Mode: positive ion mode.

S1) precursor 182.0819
'56.943','35' | '72.938','139' | '87.044','13' | '88.932','13' | '90.948','50' | '91.054','60' C7H7+ benzyl/tropylium | '95.049','30' | '96.045','15' | '97.969','60' | '99.948','12' | '112.967','12' | '113.964','959' | '119.050','211' C8H7O+ (loss of CH5NO2) | '120.053','21' | '123.044','360' C7H7O2+ (loss of C2H5NO) | '124.048','26' | '130.967','16' | '131.975','133' | '136.076','1000' C8H10NO+ tyrosine immonium | '137.046','75' | '137.080','87' | '141.959','269' | '147.045','185' C9H7O2+ (loss of H2O + NH3) | '148.048','19' | '159.970','91' | '165.055','418' C9H9O3+ (loss of NH3) | '166.058','50' | '182.082','55' precursor
Annotation: [M+H]+ of C9H11NO3, probably Tyrosine, NC(Cc1ccc(O)cc1)C(=O)O. Class: Carboxylic acids and derivatives. It comes off at 0.3 min.
Ranked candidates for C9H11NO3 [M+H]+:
  Tyrosine, NC(Cc1ccc(O)cc1)C(=O)O 0.78
  none of these 0.22

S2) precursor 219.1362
'56.050','48' C3H6N+ | '70.066','53' C4H8N+ | '82.945','105' | '85.076','74' C4H9N2+ | '90.977','124' | '95.061','106' C5H7N2+ | '98.071','64' C4H8N3+ | '109.076','81' C6H9N2+ | '110.072','163' C5H8N3+ | '111.092','72' C6H11N2+ | '112.087','128' C5H10N3+ | '124.087','49' C6H10N3+ (loss of C4H5N3) | '134.072','61' C7H8N3+ (loss of C3H7N3) | '135.067','82' C6H7N4+ (loss of C4H8N2) | '136.088','141' C7H10N3+ (loss of C3H5N3) | '137.083','772' C6H9N4+ (loss of C4H6N2) | '138.103','72' C7H12N3+ (loss of C3H3N3) | '149.083','56' C7H9N4+ (loss of C3H6N2) | '151.099','95' C7H11N4+ (loss of C3H4N2) | '161.082','262' C8H9N4+ (loss of C2H6N2) | '176.094','79' C8H10N5+ (loss of C2H5N) | '177.114','117' | '178.110','460' C8H12N5+ (loss of C2H3N) | '179.093','1000' | '180.077','56' | '202.110','207' C10H12N5+ (loss of NH3) | '203.130','54' | '219.135','191' precursor
Annotation: The ion is C10H15N6+. It comes off at 7.1 min.

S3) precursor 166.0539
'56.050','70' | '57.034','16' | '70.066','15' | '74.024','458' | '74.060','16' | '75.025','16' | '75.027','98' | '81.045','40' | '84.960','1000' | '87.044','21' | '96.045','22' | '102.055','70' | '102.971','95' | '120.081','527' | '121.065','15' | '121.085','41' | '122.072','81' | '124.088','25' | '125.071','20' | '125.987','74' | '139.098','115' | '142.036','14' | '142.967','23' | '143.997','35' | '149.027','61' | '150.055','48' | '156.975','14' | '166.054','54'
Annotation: The ion is C5H12NO3S+. Some main peaks are unassigned, so the spectrum may be mixed. It comes off at 0.3 min.

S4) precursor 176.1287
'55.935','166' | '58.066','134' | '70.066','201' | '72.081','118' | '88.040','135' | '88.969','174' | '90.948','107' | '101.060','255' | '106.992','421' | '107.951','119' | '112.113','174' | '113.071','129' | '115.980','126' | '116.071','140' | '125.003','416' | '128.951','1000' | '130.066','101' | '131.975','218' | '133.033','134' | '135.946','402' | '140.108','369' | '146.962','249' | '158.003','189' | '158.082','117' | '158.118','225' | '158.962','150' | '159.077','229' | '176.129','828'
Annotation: C8H18NO3+; most likely C8H17NO3 as [M+H]+. No structure assigned. Some main peaks are unassigned, so the spectrum may be mixed. It comes off at 0.3 min.

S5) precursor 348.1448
'85.090','53' | '105.872','56' | '141.831','59' | '164.094','62' | '183.047','68' | '191.111','56' | '249.092','110' C17H13O2+ (loss of CH9NO4) | '267.102','208' C17H15O3+ (loss of CH7NO3) | '268.105','73' | '295.097','1000' C18H15O4+ (loss of 2 H2O + NH3) | '296.101','172' | '313.108','124' C18H17O5+ (loss of H2O + NH3)
Annotation: C18H22NO6+; most likely C18H18O6 as [M+NH4]+. No structure assigned. A better scan would help confirm this. It comes off at 3.1 min.

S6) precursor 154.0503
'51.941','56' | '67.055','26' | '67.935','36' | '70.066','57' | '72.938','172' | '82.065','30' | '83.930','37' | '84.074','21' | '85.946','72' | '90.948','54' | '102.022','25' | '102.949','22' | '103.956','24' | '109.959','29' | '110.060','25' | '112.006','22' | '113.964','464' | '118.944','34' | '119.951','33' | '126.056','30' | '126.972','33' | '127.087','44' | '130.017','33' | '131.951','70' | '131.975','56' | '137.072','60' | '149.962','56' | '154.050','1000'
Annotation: Fragments with one fitting formula: 82.065 C5H8N+, 67.055 C5H7+. It comes off at 0.6 min.

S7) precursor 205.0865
'57.070','178' C4H9+ | '73.065','59' C4H9O+ | '78.937','24' | '83.006','25' | '88.022','25' | '113.964','126' | '116.053','32' | '124.088','31' | '130.947','24' | '148.088','61' | '149.024','1000' C8H5O3+ (loss of C4H8) | '150.027','68' | '156.866','25' | '165.114','92' | '189.114','33' | '190.098','32'
Annotation: C12H13O3+; most likely C12H12O3 as [M+H]+. No structure assigned. It comes off at 5.7 min.
Ranked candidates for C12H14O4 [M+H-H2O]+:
  Diethyl phthalate, CCOC(=O)c1ccccc1C(=O)OCC 0.19
  Monobutyl phthalate, CCCCOC(=O)c1ccccc1C(=O)O 0.07
  none of these 0.74

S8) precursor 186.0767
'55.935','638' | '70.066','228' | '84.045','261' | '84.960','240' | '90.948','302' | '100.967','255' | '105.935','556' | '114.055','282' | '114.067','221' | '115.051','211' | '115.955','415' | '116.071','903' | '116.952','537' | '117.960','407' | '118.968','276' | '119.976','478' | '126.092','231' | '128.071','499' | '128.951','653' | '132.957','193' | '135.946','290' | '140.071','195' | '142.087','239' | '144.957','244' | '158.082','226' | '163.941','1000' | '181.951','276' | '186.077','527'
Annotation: Best ion formula, uncertain: C8H12NO4+. Some main peaks are unassigned, so the spectrum may be mixed. It comes off at 0.3 min.

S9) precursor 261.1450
'84.081','62' C5H10N+ | '86.097','1000' C5H12N+ | '102.979','33' | '103.008','32' | '126.014','32' | '148.061','201' C5H10NO4+ | '151.959','36' | '164.930','120' | '261.145','75' precursor
Annotation: [M+H]+ of C11H20N2O5; probably Leu-Glu, CC(C)CC(N)C(=O)NC(CCC(=O)O)C(=O)O or a near isomer. Class: Carboxylic acids and derivatives. It comes off at 0.4 min.
Ranked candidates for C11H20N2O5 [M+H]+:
  Leu-Glu, CC(C)CC(N)C(=O)NC(CCC(=O)O)C(=O)O 0.85
  none of these 0.15

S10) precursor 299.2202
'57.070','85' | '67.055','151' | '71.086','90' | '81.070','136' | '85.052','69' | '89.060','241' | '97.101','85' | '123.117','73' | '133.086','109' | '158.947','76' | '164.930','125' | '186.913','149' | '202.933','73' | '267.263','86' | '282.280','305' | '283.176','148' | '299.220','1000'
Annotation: Best ion formula, uncertain: C15H32NaO4+. This ion alone may not settle the call. It comes off at 5.0 min.

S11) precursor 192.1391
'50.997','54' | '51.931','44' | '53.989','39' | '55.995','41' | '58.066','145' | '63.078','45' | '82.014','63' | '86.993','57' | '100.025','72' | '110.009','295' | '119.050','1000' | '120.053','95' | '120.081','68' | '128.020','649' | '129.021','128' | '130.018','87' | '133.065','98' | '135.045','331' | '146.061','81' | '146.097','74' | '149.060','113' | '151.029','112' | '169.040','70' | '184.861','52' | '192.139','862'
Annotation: [M+H]+ of C12H17NO; best candidate, uncertain: DEET, CCN(CC)C(=O)c1cccc(C)c1. It comes off at 5.1 min.

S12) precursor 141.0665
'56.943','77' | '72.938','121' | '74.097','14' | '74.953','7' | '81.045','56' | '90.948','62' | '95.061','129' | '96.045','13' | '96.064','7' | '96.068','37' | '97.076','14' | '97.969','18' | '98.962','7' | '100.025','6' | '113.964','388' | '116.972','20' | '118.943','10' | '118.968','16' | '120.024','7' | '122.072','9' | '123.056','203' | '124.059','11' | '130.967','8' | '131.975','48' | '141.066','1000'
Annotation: Best ion formula, uncertain: C6H9N2O2+. It comes off at 0.3 min.

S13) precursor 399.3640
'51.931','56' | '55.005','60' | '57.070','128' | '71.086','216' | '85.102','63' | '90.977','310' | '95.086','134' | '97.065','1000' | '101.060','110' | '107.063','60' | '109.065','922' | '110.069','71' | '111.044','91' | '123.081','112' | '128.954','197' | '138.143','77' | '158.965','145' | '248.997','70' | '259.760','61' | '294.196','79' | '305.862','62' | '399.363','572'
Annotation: Fragments with one fitting formula: 95.086 C7H11+, 85.102 C6H13+, 71.086 C5H11+, 57.070 C4H9+. It comes off at 7.4 min.

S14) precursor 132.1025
'58.066','86' C3H8N+ (loss of C3H6O2) | '59.074','81' | '70.066','43' C4H8N+ (loss of C2H6O2) | '71.050','8' | '72.081','18' C4H10N+ (loss of C2H4O2) | '72.938','10' | '74.024','71' C2H4NO2+ (loss of C4H10) | '85.084','9' | '86.097','157' C5H12N+ (loss of CH2O2) | '87.044','322' C4H7O2+ (loss of C2H7N) | '87.100','8' | '88.004','11' | '88.040','52' C3H6NO2+ (loss of C3H8) | '88.048','16' | '89.002','10' | '90.055','18' C3H8NO2+ (loss of C3H6) | '98.060','13' | '112.022','10' | '113.030','7' | '113.964','8' | '114.092','132' C6H12NO+ (loss of H2O) | '115.087','15' | '115.095','10' | '115.965','8' | '116.035','7' | '116.071','28' C5H10NO2+ (loss of CH4) | '123.080','19' | '132.102','1000' precursor
Annotation: C6H14NO2+; most likely C6H13NO2 as [M+H]+. No structure assigned. A better scan would help confirm this. It comes off at 0.3 min.
Ranked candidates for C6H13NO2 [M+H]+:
  Leucine, CC(C)CC(N)C(=O)O 0.15
  2-(ethylamino)-2-methylpropanoic acid, CCNC(C)(C)C(=O)O 0.06
  none of these 0.79

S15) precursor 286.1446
'50.991','50' | '82.945','85' | '90.977','62' | '115.917','54' | '133.136','63' | '135.045','139' C8H7O2+ | '167.164','56' | '201.055','1000' C12H9O3+ (loss of C5H11N) | '202.059','148' | '286.144','603' precursor
Annotation: The ion is C17H20NO3+. Class: Benzodioxoles. A better scan would help confirm this. It comes off at 4.6 min.

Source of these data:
Instrument: Q Exactive
Study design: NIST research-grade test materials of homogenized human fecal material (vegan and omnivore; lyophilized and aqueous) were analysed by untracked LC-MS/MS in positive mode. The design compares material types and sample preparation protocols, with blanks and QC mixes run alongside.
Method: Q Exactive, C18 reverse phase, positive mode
Run type: blank
Title: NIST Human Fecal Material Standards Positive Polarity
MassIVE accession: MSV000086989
